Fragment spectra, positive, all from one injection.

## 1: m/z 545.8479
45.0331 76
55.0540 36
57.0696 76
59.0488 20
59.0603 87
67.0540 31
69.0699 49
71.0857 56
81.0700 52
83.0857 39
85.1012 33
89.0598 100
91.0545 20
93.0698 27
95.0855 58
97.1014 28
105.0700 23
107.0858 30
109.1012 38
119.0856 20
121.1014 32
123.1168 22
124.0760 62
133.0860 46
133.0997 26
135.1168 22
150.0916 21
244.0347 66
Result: Low-mass fragments fit 150.0916 C9H12NO+, 135.1168 C10H15+, 124.0760 C7H10NO+, 123.1168 C9H15+, 121.1014 C9H13+, 119.0856 C9H11+, 109.1012 C8H13+, 107.0858 C8H11+, 105.0700 C8H9+, 97.1014 C7H13+, 95.0855 C7H11+, 93.0698 C7H9+, 91.0545 C7H7+, 89.0598 C4H9O2+, 85.1012 C6H13+, 83.0857 C6H11+, 81.0700 C6H9+, 71.0857 C5H11+, 69.0699 C5H9+, 67.0540 C5H7+, 59.0603 C2H7N2+, 59.0488 C3H7O+, 57.0696 C4H9+, 55.0540 C4H7+, 45.0331 C2H5O+. Commonly read as 91.0545 (benzyl or tropylium), 89.0598 (polyethylene glycol unit), though other structures fit. tR 13.9 min.

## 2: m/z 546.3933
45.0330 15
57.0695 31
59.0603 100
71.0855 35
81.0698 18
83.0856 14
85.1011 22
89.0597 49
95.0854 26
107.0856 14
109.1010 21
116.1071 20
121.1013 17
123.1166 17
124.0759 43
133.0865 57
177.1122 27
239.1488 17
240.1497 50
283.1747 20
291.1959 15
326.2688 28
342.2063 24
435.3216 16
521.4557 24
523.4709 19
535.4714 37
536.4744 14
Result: Low-mass fragments fit 124.0759 C7H10NO+, 123.1166 C9H15+, 121.1013 C9H13+, 116.1071 C6H14NO+, 109.1010 C8H13+, 107.0856 C8H11+, 95.0854 C7H11+, 89.0597 C4H9O2+, 85.1011 C6H13+, 83.0856 C6H11+, 81.0698 C6H9+, 71.0855 C5H11+, 59.0603 C2H7N2+, 57.0695 C4H9+. Commonly read as 89.0597 (polyethylene glycol unit), though other structures fit. tR 13.9 min.

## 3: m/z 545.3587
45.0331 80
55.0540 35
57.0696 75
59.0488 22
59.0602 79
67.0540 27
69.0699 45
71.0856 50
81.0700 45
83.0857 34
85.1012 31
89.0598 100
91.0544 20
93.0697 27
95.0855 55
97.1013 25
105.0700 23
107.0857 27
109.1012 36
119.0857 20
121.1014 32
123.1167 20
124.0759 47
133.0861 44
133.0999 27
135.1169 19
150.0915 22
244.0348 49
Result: Low-mass fragments fit 150.0915 C9H12NO+, 135.1169 C10H15+, 124.0759 C7H10NO+, 123.1167 C9H15+, 121.1014 C9H13+, 119.0857 C9H11+, 109.1012 C8H13+, 107.0857 C8H11+, 105.0700 C8H9+, 97.1013 C7H13+, 95.0855 C7H11+, 93.0697 C7H9+, 91.0544 C7H7+, 89.0598 C4H9O2+, 85.1012 C6H13+, 83.0857 C6H11+, 81.0700 C6H9+, 71.0856 C5H11+, 69.0699 C5H9+, 67.0540 C5H7+, 59.0602 C2H7N2+, 59.0488 C3H7O+, 57.0696 C4H9+, 55.0540 C4H7+, 45.0331 C2H5O+. Commonly read as 91.0544 (benzyl or tropylium), 89.0598 (polyethylene glycol unit), though other structures fit. tR 13.9 min.

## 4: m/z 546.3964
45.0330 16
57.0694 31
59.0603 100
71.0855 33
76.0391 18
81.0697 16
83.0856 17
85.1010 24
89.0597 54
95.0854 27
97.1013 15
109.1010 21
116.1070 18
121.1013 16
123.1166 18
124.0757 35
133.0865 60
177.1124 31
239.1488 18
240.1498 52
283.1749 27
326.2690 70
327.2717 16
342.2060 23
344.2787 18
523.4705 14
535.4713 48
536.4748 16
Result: Low-mass fragments fit 124.0757 C7H10NO+, 123.1166 C9H15+, 121.1013 C9H13+, 116.1070 C6H14NO+, 109.1010 C8H13+, 97.1013 C7H13+, 95.0854 C7H11+, 89.0597 C4H9O2+, 85.1010 C6H13+, 83.0856 C6H11+, 81.0697 C6H9+, 76.0391 C2H6NO2+, 71.0855 C5H11+, 59.0603 C2H7N2+. Commonly read as 89.0597 (polyethylene glycol unit), though other structures fit. tR 13.9 min.

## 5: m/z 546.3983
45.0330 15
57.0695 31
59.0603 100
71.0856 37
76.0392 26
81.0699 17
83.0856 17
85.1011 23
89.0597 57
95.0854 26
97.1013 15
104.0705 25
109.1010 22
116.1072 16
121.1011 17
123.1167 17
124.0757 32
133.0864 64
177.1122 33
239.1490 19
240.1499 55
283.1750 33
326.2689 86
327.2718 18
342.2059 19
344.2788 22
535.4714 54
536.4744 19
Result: Low-mass fragments fit 124.0757 C7H10NO+, 123.1167 C9H15+, 121.1011 C9H13+, 116.1072 C6H14NO+, 109.1010 C8H13+, 104.0705 C4H10NO2+, 97.1013 C7H13+, 95.0854 C7H11+, 89.0597 C4H9O2+, 85.1011 C6H13+, 83.0856 C6H11+, 81.0699 C6H9+, 76.0392 C2H6NO2+, 71.0856 C5H11+, 59.0603 C2H7N2+, 57.0695 C4H9+. Commonly read as 89.0597 (polyethylene glycol unit), though other structures fit. tR 13.9 min.

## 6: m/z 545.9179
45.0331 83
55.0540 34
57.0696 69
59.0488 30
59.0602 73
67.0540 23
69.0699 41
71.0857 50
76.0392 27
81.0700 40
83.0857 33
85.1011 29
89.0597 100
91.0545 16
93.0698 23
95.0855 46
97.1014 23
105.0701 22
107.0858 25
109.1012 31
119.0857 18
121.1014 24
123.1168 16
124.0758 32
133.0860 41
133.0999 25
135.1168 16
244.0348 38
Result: Low-mass fragments fit 135.1168 C10H15+, 124.0758 C7H10NO+, 123.1168 C9H15+, 121.1014 C9H13+, 119.0857 C9H11+, 109.1012 C8H13+, 107.0858 C8H11+, 105.0701 C8H9+, 97.1014 C7H13+, 95.0855 C7H11+, 93.0698 C7H9+, 91.0545 C7H7+, 89.0597 C4H9O2+, 85.1011 C6H13+, 83.0857 C6H11+, 81.0700 C6H9+, 76.0392 C2H6NO2+, 71.0857 C5H11+, 69.0699 C5H9+, 67.0540 C5H7+, 59.0602 C2H7N2+, 59.0488 C3H7O+, 57.0696 C4H9+, 55.0540 C4H7+, 45.0331 C2H5O+. Commonly read as 91.0545 (benzyl or tropylium), 89.0597 (polyethylene glycol unit), though other structures fit. tR 14.0 min.

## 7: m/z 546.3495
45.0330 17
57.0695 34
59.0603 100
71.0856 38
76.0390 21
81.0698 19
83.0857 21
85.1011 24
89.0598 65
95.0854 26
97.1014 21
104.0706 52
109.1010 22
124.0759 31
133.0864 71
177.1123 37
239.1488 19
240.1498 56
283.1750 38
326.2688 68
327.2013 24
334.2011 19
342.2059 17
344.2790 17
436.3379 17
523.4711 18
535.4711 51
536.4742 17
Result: Low-mass fragments fit 124.0759 C7H10NO+, 109.1010 C8H13+, 104.0706 C4H10NO2+, 97.1014 C7H13+, 95.0854 C7H11+, 89.0598 C4H9O2+, 85.1011 C6H13+, 83.0857 C6H11+, 81.0698 C6H9+, 76.0390 C2H6NO2+, 71.0856 C5H11+, 59.0603 C2H7N2+, 57.0695 C4H9+. Commonly read as 89.0598 (polyethylene glycol unit), though other structures fit. tR 14.0 min.

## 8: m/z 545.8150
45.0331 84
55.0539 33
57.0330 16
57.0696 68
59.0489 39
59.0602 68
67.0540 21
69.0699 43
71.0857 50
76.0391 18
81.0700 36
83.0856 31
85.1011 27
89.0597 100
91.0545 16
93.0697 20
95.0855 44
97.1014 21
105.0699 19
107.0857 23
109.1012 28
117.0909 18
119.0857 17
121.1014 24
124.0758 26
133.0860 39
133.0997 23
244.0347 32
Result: Low-mass fragments fit 124.0758 C7H10NO+, 121.1014 C9H13+, 119.0857 C9H11+, 117.0909 C6H13O2+, 109.1012 C8H13+, 107.0857 C8H11+, 105.0699 C8H9+, 97.1014 C7H13+, 95.0855 C7H11+, 93.0697 C7H9+, 91.0545 C7H7+, 89.0597 C4H9O2+, 85.1011 C6H13+, 83.0856 C6H11+, 81.0700 C6H9+, 76.0391 C2H6NO2+, 71.0857 C5H11+, 69.0699 C5H9+, 67.0540 C5H7+, 59.0602 C2H7N2+, 59.0489 C3H7O+, 57.0696 C4H9+, 55.0539 C4H7+, 45.0331 C2H5O+. Commonly read as 91.0545 (benzyl or tropylium), 89.0597 (polyethylene glycol unit), though other structures fit. tR 14.0 min.

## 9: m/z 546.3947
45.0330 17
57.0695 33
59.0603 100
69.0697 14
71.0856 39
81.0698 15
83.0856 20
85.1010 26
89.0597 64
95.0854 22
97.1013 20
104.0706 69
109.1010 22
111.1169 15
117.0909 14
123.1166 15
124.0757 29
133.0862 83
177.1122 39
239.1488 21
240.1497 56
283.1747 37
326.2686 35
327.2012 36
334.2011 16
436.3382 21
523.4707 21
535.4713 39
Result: Low-mass fragments fit 124.0757 C7H10NO+, 123.1166 C9H15+, 117.0909 C6H13O2+, 111.1169 C8H15+, 109.1010 C8H13+, 104.0706 C4H10NO2+, 97.1013 C7H13+, 95.0854 C7H11+, 89.0597 C4H9O2+, 85.1010 C6H13+, 83.0856 C6H11+, 81.0698 C6H9+, 71.0856 C5H11+, 69.0697 C5H9+, 59.0603 C2H7N2+, 57.0695 C4H9+. Commonly read as 89.0597 (polyethylene glycol unit), though other structures fit. tR 14.0 min.

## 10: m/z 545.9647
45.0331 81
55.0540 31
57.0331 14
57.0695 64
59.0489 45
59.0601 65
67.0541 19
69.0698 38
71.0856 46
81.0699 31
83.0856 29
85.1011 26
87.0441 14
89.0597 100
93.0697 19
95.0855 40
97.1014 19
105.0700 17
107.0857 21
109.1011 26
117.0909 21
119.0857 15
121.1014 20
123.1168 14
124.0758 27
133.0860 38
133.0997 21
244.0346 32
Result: Low-mass fragments fit 124.0758 C7H10NO+, 123.1168 C9H15+, 121.1014 C9H13+, 119.0857 C9H11+, 117.0909 C6H13O2+, 109.1011 C8H13+, 107.0857 C8H11+, 105.0700 C8H9+, 97.1014 C7H13+, 95.0855 C7H11+, 93.0697 C7H9+, 89.0597 C4H9O2+, 87.0441 C4H7O2+, 85.1011 C6H13+, 83.0856 C6H11+, 81.0699 C6H9+, 71.0856 C5H11+, 69.0698 C5H9+, 67.0541 C5H7+, 59.0601 C2H7N2+, 59.0489 C3H7O+, 57.0695 C4H9+, 57.0331 C3H5O+, 55.0540 C4H7+, 45.0331 C2H5O+. Commonly read as 89.0597 (polyethylene glycol unit), though other structures fit. tR 14.0 min.

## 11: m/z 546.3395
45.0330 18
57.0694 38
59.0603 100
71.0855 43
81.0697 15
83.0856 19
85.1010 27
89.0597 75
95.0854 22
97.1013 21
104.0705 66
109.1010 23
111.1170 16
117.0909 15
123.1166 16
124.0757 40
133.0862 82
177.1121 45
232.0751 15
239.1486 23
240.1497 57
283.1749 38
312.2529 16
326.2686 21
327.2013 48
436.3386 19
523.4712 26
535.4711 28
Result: Low-mass fragments fit 124.0757 C7H10NO+, 123.1166 C9H15+, 117.0909 C6H13O2+, 111.1170 C8H15+, 109.1010 C8H13+, 104.0705 C4H10NO2+, 97.1013 C7H13+, 95.0854 C7H11+, 89.0597 C4H9O2+, 85.1010 C6H13+, 83.0856 C6H11+, 81.0697 C6H9+, 71.0855 C5H11+, 59.0603 C2H7N2+. Commonly read as 89.0597 (polyethylene glycol unit), though other structures fit. tR 14.0 min.

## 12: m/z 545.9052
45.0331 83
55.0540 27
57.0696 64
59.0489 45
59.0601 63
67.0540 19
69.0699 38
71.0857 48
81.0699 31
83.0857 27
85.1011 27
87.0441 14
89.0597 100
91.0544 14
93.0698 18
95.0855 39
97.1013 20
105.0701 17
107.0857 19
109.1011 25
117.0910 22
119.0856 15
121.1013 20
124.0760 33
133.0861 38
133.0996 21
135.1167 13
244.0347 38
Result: Low-mass fragments fit 135.1167 C10H15+, 124.0760 C7H10NO+, 121.1013 C9H13+, 119.0856 C9H11+, 117.0910 C6H13O2+, 109.1011 C8H13+, 107.0857 C8H11+, 105.0701 C8H9+, 97.1013 C7H13+, 95.0855 C7H11+, 93.0698 C7H9+, 91.0544 C7H7+, 89.0597 C4H9O2+, 87.0441 C4H7O2+, 85.1011 C6H13+, 83.0857 C6H11+, 81.0699 C6H9+, 71.0857 C5H11+, 69.0699 C5H9+, 67.0540 C5H7+, 59.0601 C2H7N2+, 59.0489 C3H7O+, 57.0696 C4H9+, 55.0540 C4H7+, 45.0331 C2H5O+. Commonly read as 89.0597 (polyethylene glycol unit), though other structures fit. tR 14.0 min.

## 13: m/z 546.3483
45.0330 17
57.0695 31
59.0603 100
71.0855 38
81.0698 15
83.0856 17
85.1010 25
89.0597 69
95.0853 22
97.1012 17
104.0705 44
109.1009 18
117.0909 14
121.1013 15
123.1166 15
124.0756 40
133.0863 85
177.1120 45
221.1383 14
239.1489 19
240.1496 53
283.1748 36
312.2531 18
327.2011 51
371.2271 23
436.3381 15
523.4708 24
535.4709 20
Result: Low-mass fragments fit 124.0756 C7H10NO+, 123.1166 C9H15+, 121.1013 C9H13+, 117.0909 C6H13O2+, 109.1009 C8H13+, 104.0705 C4H10NO2+, 97.1012 C7H13+, 95.0853 C7H11+, 89.0597 C4H9O2+, 85.1010 C6H13+, 83.0856 C6H11+, 81.0698 C6H9+, 71.0855 C5H11+, 59.0603 C2H7N2+, 57.0695 C4H9+. Commonly read as 89.0597 (polyethylene glycol unit), though other structures fit. tR 14.0 min.

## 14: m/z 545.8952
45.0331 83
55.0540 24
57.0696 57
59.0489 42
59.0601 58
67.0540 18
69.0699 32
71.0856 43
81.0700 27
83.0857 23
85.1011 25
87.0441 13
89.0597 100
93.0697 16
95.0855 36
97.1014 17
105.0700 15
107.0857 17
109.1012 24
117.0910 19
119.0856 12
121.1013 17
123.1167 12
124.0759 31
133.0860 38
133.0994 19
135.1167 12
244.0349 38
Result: Low-mass fragments fit 135.1167 C10H15+, 124.0759 C7H10NO+, 123.1167 C9H15+, 121.1013 C9H13+, 119.0856 C9H11+, 117.0910 C6H13O2+, 109.1012 C8H13+, 107.0857 C8H11+, 105.0700 C8H9+, 97.1014 C7H13+, 95.0855 C7H11+, 93.0697 C7H9+, 89.0597 C4H9O2+, 87.0441 C4H7O2+, 85.1011 C6H13+, 83.0857 C6H11+, 81.0700 C6H9+, 71.0856 C5H11+, 69.0699 C5H9+, 67.0540 C5H7+, 59.0601 C2H7N2+, 59.0489 C3H7O+, 57.0696 C4H9+, 55.0540 C4H7+, 45.0331 C2H5O+. Commonly read as 89.0597 (polyethylene glycol unit), though other structures fit. tR 14.0 min.

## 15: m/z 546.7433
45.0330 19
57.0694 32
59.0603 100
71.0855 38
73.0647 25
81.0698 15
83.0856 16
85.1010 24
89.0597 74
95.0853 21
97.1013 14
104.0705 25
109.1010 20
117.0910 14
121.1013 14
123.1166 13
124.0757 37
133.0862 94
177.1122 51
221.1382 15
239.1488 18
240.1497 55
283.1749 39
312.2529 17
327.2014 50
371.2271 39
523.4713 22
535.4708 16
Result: Low-mass fragments fit 124.0757 C7H10NO+, 123.1166 C9H15+, 121.1013 C9H13+, 117.0910 C6H13O2+, 109.1010 C8H13+, 104.0705 C4H10NO2+, 97.1013 C7H13+, 95.0853 C7H11+, 89.0597 C4H9O2+, 85.1010 C6H13+, 83.0856 C6H11+, 81.0698 C6H9+, 73.0647 C4H9O+, 71.0855 C5H11+, 59.0603 C2H7N2+. Commonly read as 89.0597 (polyethylene glycol unit), though other structures fit. tR 14.0 min.

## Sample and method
Source given for the study: Water
Sample: method: pre-defined method, reversed-phase LC-HRMS; material: river water passive sampler extract
